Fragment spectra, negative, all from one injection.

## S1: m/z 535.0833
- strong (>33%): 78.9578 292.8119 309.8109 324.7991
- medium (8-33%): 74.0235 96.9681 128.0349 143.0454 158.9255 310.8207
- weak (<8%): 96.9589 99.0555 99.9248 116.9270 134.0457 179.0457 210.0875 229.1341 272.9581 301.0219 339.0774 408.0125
Low-mass fragments fit 143.0454 C5H7N2O3-, 128.0349 C5H6NO3-, 99.0555 C4H7N2O-, 74.0235 C2H4NO2-.

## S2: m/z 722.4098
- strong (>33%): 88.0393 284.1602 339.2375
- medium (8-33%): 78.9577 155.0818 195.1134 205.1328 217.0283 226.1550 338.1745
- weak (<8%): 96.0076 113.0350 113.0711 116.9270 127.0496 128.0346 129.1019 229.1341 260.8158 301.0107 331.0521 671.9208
Low-mass fragments fit 155.0818 C7H11N2O2-, 128.0346 C5H6NO3-, 127.0496 C5H7N2O2-, 113.0711 C5H9N2O-, 113.0350 C4H5N2O2-, 96.0076 C4H2NO2-, 88.0393 C3H6NO2-.

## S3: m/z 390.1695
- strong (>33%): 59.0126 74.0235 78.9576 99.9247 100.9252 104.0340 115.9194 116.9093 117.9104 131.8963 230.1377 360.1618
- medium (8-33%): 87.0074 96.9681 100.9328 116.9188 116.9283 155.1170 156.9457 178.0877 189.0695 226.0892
Low-mass fragments fit 104.0340 C3H6NO3-, 87.0074 C3H3O3-, 74.0235 C2H4NO2-. Possible markers: 74.0235 (glycinate).

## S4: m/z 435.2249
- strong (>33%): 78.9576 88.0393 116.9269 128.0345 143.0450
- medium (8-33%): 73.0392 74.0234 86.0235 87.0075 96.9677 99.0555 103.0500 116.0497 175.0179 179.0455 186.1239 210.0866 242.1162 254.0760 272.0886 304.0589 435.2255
Low-mass fragments fit 143.0450 C5H7N2O3-, 128.0345 C5H6NO3-, 116.0497 C8H6N-, 103.0500 C3H7N2O2-, 99.0555 C4H7N2O-, 88.0393 C3H6NO2-, 87.0075 C3H3O3-, 86.0235 C3H4NO2-.

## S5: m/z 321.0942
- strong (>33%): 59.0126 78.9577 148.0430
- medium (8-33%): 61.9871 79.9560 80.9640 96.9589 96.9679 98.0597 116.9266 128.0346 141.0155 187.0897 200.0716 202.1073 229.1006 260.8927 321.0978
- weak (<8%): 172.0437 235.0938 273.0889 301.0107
Ion formula probably C12H21N2O4S2-.

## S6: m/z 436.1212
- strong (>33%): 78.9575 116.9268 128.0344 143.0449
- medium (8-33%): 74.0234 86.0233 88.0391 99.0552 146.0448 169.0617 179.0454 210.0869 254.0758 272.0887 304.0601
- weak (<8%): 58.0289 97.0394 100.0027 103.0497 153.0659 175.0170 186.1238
Ion formula probably C16H26N3O7S2-.
Annotated peaks: 58.0289 = C2H4NO-; 74.0234 = C2H4NO2-; 86.0233 = C3H4NO2-; 88.0391 = C3H6NO2-; 97.0394 = C4H5N2O-; 99.0552 = C4H7N2O-; 100.0027 = C3H2NO3-; 103.0497 = C3H7N2O2-; 128.0344 = C5H6NO3-; 143.0449 = C5H7N2O3-; 146.0448 = C5H8NO4-; 153.0659 = C7H9N2O2-; 179.0454 = C8H7N2O3-; 186.1238 = C8H16N3O2-; 210.0869 = C9H12N3O3-; 254.0758 = C10H12N3O5-

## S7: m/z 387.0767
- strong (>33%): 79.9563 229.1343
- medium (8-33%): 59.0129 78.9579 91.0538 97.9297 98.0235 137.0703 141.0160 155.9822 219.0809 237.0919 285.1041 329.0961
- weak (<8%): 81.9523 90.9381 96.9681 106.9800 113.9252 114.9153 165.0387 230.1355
Low-mass fragments fit 98.0235 C4H4NO2-, 59.0129 C2H3O2-.

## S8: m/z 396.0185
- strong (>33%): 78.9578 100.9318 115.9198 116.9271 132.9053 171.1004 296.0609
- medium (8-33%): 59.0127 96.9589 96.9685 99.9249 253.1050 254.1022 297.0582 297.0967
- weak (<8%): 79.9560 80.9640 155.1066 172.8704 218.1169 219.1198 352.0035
Low-mass fragments fit 155.1066 C9H15O2-, 59.0127 C2H3O2-.

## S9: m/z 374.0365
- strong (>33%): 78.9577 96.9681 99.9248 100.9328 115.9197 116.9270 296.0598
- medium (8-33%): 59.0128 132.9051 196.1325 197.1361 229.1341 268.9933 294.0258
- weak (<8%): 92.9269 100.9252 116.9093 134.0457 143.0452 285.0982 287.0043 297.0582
Low-mass fragments fit 143.0452 C5H7N2O3-, 59.0128 C2H3O2-.

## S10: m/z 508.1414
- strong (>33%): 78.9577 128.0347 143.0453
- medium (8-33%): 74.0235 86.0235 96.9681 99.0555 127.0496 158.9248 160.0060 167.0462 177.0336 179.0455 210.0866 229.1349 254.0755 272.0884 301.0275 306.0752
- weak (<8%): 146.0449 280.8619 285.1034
Low-mass fragments fit 146.0449 C5H8NO4-, 143.0453 C5H7N2O3-, 128.0347 C5H6NO3-, 127.0496 C5H7N2O2-, 99.0555 C4H7N2O-, 86.0235 C3H4NO2-, 74.0235 C2H4NO2-. Possible markers: 74.0235 (glycinate).

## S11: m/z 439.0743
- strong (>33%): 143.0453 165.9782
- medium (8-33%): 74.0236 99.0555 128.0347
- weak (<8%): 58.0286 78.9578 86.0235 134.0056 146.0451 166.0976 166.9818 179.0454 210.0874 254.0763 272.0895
Tentative formulas, best first: C17H19N4O6S2- (score 0.52, explains 92%). If right, neutral C17H20N4O6S2, [M-H]-. If C17H19N4O6S2-: fragments: 210.0874 C9H12N3O3-, 179.0454 C8H7N2O3-, 165.9782 C7H4NS2-, 143.0453 C5H7N2O3-, 128.0347 C5H6NO3-, 99.0555 C4H7N2O-, 86.0235 C3H4NO2-, 74.0236 C2H4NO2-.

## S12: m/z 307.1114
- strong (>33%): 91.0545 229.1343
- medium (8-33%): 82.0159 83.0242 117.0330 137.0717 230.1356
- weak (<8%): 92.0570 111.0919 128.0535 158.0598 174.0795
Composition C15H19N2O3S-; not identified further. Class: Carboxylic acids and derivatives.
Annotated peaks: 82.0159 = C3H2N2O-•; 83.0242 = C3H3N2O-; 91.0545 = C7H7-; 117.0330 = C8H5O-; 128.0535 = C6H10NS-; 137.0717 = C7H9N2O-; 158.0598 = C10H8NO-

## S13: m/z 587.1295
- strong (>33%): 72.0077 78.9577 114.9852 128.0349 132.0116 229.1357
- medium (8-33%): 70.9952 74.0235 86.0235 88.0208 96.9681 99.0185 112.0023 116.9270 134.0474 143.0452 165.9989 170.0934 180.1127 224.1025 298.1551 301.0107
Low-mass fragments fit 143.0452 C5H7N2O3-, 128.0349 C5H6NO3-, 86.0235 C3H4NO2-, 74.0235 C2H4NO2-.

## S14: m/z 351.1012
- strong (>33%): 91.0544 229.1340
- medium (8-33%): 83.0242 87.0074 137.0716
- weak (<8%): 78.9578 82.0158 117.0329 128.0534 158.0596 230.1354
Low-mass fragments fit 137.0716 C7H9N2O-, 91.0544 C7H7-, 87.0074 C3H3O3-, 83.0242 C3H3N2O-.

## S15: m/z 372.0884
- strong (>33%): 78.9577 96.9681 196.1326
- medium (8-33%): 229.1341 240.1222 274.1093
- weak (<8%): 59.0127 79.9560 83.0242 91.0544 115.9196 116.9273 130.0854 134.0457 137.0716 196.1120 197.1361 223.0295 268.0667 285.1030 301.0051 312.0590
Precursor loses H3PO4 to 274.1093. Low-mass fragments fit 91.0544 C7H7-, 59.0127 C2H3O2-.

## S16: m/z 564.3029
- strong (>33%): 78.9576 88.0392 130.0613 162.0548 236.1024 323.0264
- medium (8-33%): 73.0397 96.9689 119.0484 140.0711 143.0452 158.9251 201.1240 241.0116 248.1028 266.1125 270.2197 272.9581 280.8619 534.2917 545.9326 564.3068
Low-mass fragments fit 143.0452 C5H7N2O3-, 140.0711 C7H10NO2-, 88.0392 C3H6NO2-, 73.0397 C2H5N2O-.

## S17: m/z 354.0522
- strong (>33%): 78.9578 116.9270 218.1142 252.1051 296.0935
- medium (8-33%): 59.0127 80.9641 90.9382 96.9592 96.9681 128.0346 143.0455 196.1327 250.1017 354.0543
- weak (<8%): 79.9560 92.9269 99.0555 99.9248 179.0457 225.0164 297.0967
Low-mass fragments fit 143.0455 C5H7N2O3-, 128.0346 C5H6NO3-, 99.0555 C4H7N2O-, 59.0127 C2H3O2-.

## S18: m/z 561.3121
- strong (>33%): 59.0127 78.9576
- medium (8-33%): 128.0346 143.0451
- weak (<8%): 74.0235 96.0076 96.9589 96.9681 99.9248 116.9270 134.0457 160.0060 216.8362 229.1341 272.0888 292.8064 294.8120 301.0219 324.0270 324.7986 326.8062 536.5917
Low-mass fragments fit 143.0451 C5H7N2O3-, 128.0346 C5H6NO3-, 59.0127 C2H3O2-.

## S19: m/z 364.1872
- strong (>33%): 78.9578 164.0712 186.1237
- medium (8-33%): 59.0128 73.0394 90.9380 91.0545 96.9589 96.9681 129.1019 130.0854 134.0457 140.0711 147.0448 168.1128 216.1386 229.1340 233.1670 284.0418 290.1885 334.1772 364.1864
Ion formula probably C18H26N3O5-. The call may need more than this one scan.
Annotated peaks: 59.0128 = C2H3O2-; 73.0394 = C2H5N2O-; 91.0545 = C7H7-; 129.1019 = C6H13N2O-; 130.0854 = C6H12NO2-; 134.0457 = C4H8NO4-; 140.0711 = C7H10NO2-; 147.0448 = C9H7O2-; 164.0712 = C9H10NO2-; 168.1128 = C8H14N3O-; 186.1237 = C8H16N3O2-; 216.1386 = C14H18NO-; 364.1864 = C18H26N3O5- precursor
Candidates for C18H27N3O5 [M-H]-, with the chance of each: 7% Phe-Ser-Leu, CC(C)CC(NC(=O)C(CO)NC(=O)C(N)Cc1ccccc1)C(=O)O; 6% Phe-Ser-Ile, CCC(C)C(NC(=O)C(CO)NC(=O)C(N)Cc1ccccc1)C(=O)O; 87% not listed

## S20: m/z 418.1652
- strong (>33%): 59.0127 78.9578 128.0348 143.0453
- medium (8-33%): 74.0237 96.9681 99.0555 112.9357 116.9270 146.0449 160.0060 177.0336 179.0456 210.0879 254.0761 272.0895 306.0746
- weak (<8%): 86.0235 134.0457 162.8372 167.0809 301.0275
C17H28N3O7S-; most likely C17H29N3O7S as [M-H]-. No structure assigned. Class: Carboxylic acids and derivatives.
Annotated peaks: 59.0127 = C2H3O2-; 74.0237 = C2H4NO2-; 86.0235 = C3H4NO2-; 99.0555 = C4H7N2O-; 128.0348 = C5H6NO3-; 134.0457 = C4H8NO4-; 143.0453 = C5H7N2O3-; 146.0449 = C5H8NO4-; 160.0060 = C5H6NO3S-; 167.0809 = C8H11N2O2-; 179.0456 = C8H7N2O3-; 210.0879 = C11H14O4-•; 254.0761 = C10H12N3O5-; 306.0746 = C10H16N3O6S-

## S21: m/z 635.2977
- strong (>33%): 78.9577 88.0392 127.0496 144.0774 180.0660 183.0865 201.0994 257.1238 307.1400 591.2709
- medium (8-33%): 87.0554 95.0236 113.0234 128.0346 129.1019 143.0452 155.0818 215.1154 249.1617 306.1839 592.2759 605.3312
Low-mass fragments fit 155.0818 C7H11N2O2-, 143.0452 C5H7N2O3-, 128.0346 C5H6NO3-, 127.0496 C5H7N2O2-, 113.0234 C5H5O3-, 88.0392 C3H6NO2-, 87.0554 C3H7N2O-. Possible markers: 113.0234 (hexuronic acid or hexose fragment).

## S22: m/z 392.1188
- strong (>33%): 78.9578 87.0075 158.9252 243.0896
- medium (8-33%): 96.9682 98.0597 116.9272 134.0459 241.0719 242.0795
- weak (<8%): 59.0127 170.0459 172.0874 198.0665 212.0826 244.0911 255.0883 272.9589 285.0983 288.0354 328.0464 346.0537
C15H22NO11-; most likely C15H23NO11 as [M-H]-. No structure assigned.

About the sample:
Organism listed for the study: Rattus norvegicus
Instrument: Thermo Q Exactive HF-X Orbitrap
Method: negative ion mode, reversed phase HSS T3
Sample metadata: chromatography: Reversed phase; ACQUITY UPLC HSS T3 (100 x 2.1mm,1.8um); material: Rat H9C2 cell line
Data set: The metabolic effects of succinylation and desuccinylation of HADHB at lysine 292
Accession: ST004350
